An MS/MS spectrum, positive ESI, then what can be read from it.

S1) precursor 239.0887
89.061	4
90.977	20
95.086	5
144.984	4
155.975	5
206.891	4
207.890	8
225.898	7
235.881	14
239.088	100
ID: Likely inorganic or metal-containing ion. A better scan would help confirm this. (p = 0.78). It comes off at 653 s.

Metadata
Sample origin: Homo sapiens
Mass spectrometer: Q Exactive
Study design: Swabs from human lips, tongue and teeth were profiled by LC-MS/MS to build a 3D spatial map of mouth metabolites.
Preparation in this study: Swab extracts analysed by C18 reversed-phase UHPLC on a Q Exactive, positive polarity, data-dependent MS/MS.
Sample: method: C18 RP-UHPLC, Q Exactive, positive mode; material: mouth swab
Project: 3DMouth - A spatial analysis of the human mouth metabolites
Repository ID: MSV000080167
